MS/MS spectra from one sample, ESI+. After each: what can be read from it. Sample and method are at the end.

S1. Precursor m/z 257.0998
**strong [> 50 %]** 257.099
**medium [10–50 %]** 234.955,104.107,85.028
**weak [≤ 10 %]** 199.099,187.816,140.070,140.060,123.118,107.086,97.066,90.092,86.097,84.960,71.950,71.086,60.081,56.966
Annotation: The ion is C10H18NaO6+. Another ion of the same compound would help confirm this. Observed at 115 s.

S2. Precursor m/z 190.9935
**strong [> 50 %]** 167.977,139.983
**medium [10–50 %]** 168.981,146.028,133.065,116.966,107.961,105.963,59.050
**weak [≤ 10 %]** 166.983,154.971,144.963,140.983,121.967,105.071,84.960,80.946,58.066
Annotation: Reads as inorganic or metal-containing ion. Observed at 116 s.

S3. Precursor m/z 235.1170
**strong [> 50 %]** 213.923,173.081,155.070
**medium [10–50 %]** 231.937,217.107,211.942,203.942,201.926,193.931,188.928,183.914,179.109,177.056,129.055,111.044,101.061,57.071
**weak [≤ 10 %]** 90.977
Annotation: Likely formula C10H18O6 ([M+H]+, ion C10H19O6+). Observed at 117 s.
Chance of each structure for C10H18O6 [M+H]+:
  6-[2-(2-hydroxyethoxy)ethoxy]-6-oxohexanoic acid, O=C(O)CCCCC(=O)OCCOCCO, p=0.10
  bis(2-hydroxyethyl) hexanedioate, O=C(CCCCC(=O)OCCO)OCCO, p=0.06
  other, p=0.84
Assigned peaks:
  217.107 C10H17O5+
  173.081 C8H13O4+
  155.070 C8H11O3+
  129.055 C6H9O3+
  111.044 C6H7O2+
  101.061 C5H9O2+
  57.071 C4H9+

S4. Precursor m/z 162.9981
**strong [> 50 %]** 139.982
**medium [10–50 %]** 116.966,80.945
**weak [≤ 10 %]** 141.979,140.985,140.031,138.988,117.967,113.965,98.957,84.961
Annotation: Reads as inorganic or metal-containing ion. Observed at 118 s.

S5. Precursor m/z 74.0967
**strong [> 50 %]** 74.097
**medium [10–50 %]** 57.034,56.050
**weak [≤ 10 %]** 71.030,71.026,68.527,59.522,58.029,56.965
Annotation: Best ion formula, uncertain: C4H12N+. Observed at 119 s.

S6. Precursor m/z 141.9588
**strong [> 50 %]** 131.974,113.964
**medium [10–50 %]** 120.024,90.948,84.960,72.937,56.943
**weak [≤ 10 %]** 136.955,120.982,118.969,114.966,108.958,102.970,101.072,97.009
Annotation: Reads as inorganic or metal-containing ion. Observed at 120 s.

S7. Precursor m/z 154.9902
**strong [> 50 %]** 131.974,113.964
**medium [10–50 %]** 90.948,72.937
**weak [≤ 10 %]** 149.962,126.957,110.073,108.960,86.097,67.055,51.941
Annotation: Reads as inorganic or metal-containing ion. Observed at 120 s.

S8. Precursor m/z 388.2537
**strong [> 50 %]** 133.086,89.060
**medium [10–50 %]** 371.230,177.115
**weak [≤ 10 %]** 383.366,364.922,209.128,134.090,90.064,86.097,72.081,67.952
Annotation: Likely Octaethylene glycol, OCCOCCOCCOCCOCCOCCOCCOCCO (C16H34O9, [M+NH4]+). Class: Organooxygen compounds. Observed at 122 s.
Chance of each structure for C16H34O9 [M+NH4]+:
  Octaethylene glycol, OCCOCCOCCOCCOCCOCCOCCOCCO, p=0.89
  other, p=0.11
Assigned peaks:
  371.230 C16H35O9+
  177.115 C11H15NO+•
  133.086 C6H13O3+ (*CCOCCOCCO)
  89.060 C4H9O2+ (*CCOCCO)

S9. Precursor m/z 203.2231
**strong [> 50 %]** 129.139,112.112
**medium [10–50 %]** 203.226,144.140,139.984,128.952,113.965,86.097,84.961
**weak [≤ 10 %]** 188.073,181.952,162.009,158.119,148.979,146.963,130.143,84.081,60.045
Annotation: Likely Spermine, NCCCNCCCCNCCCN (C10H26N4, [M+H]+). Much of the strong signal is not assigned to this ion. Observed at 122 s.

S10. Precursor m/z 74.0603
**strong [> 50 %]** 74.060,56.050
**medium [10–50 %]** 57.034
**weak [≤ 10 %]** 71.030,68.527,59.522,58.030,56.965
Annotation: Likely formula C3H7NO ([M+H]+, ion C3H8NO+). Observed at 123 s.
Chance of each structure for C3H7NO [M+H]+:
  Aminoacetone, CC(=O)CN, p=0.26
  Propanamide, CCC(N)=O, p=0.04
  3-Aminopropanal, NCCC=O, p=0.03
  other, p=0.67
Assigned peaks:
  74.060 precursor
  58.030 C2H4NO+
  57.034 C3H5O+
  56.050 C3H6N+

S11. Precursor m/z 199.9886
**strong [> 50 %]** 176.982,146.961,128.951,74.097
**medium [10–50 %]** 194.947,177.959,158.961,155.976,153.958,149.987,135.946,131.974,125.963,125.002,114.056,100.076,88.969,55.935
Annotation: Reads as inorganic or metal-containing ion. Observed at 126 s.

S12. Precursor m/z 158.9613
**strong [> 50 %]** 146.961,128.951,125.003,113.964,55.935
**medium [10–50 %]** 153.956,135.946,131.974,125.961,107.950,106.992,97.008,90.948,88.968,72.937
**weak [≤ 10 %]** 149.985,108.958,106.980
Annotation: Reads as inorganic or metal-containing ion. Observed at 127 s.

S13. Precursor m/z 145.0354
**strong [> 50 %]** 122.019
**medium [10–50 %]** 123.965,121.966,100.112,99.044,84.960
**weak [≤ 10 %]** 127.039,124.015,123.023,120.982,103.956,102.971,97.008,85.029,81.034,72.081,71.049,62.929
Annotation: Best ion formula, uncertain: C3H5N4O3+. May be an in-source fragment. Much of the strong signal is not assigned to this ion. Observed at 128 s.

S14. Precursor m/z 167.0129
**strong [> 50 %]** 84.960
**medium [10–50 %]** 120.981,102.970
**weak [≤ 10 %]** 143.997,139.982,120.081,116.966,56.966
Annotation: Reads as inorganic or metal-containing ion. Observed at 129 s.

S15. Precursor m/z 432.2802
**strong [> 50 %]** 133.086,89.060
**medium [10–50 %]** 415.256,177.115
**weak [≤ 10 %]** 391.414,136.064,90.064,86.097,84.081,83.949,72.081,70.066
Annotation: Likely Nonaethylene glycol, OCCOCCOCCOCCOCCOCCOCCOCCOCCO (C18H38O10, [M+NH4]+). Observed at 130 s.
Chance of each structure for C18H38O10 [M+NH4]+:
  Nonaethylene glycol, OCCOCCOCCOCCOCCOCCOCCOCCOCCO, p=0.86
  other, p=0.14
Assigned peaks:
  415.256 C18H39O10+
  177.115 C11H15NO+•
  133.086 C6H13O3+ (*CCOCCOCCO)
  89.060 C4H9O2+ (*CCOCCO)

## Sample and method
Source: Mus musculus
Mass spectrometer: Q-Exactive
Preparation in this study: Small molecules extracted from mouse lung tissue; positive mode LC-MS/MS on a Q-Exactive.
Sample metadata: time: 6 weeks; medium: high-fat diet; treatment: intermittent hypoxia/hypercapnia (IHH); setting: In chamber; latitude and longitude as deposited: 32.84 N, 117.26 W; genotype: LDLR knockout; material: lung tissue; method: positive mode LC-MS/MS, Q-Exactive
Project: Mouse Lung Tissue Extract
Accession: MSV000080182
